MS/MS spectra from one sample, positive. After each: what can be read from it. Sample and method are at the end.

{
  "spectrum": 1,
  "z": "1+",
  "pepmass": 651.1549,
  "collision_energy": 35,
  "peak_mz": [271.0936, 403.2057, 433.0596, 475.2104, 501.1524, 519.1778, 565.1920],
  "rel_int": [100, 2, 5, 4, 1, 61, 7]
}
Composition C29H31O17+; not identified further. A better scan would help confirm this. Some main peaks are unassigned, so the spectrum may be mixed. Retention time: 52.1 min.

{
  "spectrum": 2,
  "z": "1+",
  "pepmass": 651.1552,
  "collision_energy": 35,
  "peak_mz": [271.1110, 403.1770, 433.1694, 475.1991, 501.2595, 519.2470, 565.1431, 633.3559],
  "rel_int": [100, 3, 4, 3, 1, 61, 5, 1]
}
Composition C29H31O17+; not identified further. A better scan would help confirm this. Retention time: 52.1 min.
Fragment ions: 271.1110 C20H15O+

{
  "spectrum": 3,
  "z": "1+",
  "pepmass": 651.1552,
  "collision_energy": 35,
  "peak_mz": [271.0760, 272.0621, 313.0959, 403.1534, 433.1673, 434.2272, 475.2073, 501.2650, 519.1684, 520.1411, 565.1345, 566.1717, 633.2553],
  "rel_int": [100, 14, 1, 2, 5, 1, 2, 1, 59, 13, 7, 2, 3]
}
Composition C29H31O17+; not identified further. A better scan would help confirm this. Retention time: 52.3 min.
Fragment ions: 271.0760 C19H11O2+

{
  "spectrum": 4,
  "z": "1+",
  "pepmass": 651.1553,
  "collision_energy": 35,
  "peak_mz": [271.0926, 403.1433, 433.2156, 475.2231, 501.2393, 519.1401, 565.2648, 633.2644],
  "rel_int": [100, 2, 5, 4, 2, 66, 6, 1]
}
Composition C29H31O17+; not identified further. A better scan would help confirm this. Some main peaks are unassigned, so the spectrum may be mixed. Retention time: 52.0 min.

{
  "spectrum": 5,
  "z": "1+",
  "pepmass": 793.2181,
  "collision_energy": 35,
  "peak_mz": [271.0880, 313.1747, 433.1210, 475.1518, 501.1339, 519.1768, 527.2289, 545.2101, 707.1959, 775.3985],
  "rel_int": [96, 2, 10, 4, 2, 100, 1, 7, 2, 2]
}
Ion formula probably C34H42NaO20+. A better scan would help confirm this. Retention time: 52.3 min.

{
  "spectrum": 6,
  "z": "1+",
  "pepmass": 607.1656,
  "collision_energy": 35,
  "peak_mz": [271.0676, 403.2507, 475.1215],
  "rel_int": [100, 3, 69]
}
Ion formula probably C28H31O15+. A better scan would help confirm this. Retention time: 51.6 min.

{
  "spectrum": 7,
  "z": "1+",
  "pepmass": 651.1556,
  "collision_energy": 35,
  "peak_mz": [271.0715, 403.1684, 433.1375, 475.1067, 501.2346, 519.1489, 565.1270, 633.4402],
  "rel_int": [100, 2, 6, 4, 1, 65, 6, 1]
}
Composition C29H31O17+; not identified further. A better scan would help confirm this. Some main peaks are unassigned, so the spectrum may be mixed. Retention time: 51.6 min.

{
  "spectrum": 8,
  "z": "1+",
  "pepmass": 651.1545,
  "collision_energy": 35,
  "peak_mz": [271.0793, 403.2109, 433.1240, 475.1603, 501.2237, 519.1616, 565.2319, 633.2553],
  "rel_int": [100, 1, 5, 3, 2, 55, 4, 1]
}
Composition C29H31O17+; not identified further. A better scan would help confirm this. Retention time: 52.6 min.

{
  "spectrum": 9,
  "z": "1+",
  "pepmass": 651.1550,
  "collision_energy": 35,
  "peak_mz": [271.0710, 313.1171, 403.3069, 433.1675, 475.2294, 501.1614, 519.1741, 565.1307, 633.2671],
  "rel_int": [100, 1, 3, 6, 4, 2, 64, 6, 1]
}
Composition C29H31O17+; not identified further. A better scan would help confirm this. Some main peaks are unassigned, so the spectrum may be mixed. Retention time: 52.5 min.

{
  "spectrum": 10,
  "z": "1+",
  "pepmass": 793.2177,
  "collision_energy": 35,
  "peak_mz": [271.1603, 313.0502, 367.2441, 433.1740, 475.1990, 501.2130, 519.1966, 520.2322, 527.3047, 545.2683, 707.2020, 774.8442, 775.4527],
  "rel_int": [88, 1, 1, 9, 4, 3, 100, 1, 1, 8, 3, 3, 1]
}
Ion formula probably C34H42NaO20+. A better scan would help confirm this. Retention time: 52.5 min.

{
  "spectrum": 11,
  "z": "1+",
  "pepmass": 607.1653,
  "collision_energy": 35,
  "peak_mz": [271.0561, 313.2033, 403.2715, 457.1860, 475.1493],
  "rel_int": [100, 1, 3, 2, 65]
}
Ion formula probably C28H31O15+. A better scan would help confirm this. Retention time: 51.6 min.

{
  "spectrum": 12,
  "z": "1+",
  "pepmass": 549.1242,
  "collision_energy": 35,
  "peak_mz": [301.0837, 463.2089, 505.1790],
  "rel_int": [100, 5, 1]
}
Ion formula probably C25H25O14+. A better scan would help confirm this. Retention time: 51.5 min.

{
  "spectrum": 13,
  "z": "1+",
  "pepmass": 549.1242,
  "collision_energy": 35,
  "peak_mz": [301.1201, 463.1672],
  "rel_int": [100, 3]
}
Ion formula probably C25H25O14+. A better scan would help confirm this. Retention time: 51.6 min.

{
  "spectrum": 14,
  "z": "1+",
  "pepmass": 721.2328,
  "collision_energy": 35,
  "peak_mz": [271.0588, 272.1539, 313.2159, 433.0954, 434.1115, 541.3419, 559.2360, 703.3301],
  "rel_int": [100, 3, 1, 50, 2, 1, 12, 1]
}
Tentative formulas, best first: C28H42N4O16P+, score 0.08. Retention time: 52.0 min.

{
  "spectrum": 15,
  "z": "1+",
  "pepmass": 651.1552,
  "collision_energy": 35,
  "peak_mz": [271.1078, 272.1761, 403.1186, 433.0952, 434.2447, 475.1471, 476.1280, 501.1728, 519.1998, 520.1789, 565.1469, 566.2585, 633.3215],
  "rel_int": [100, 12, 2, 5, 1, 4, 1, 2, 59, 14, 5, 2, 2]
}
Composition C29H31O17+; not identified further. A better scan would help confirm this. Some main peaks are unassigned, so the spectrum may be mixed. Retention time: 52.1 min.

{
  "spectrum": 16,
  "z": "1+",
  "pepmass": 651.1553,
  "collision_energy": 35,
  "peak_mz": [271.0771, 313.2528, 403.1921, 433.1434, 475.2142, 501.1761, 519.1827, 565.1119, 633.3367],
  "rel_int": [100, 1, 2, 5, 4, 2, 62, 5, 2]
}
Tentative formulas, best first: C21H37N2O17P2+, score 0.10. Retention time: 51.5 min.

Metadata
Listed for the study as a whole: Petroselinum crispum, blank sample
Acquired on: LTQ-FT (Thermo Fisher Scientific)
Run details: organism: Petroselinum crispum; treatment: cultivation shelf grown, 15N labeled; tissue: shoot; cultivar: Paramount
Title: LC-MS analysis of parsley
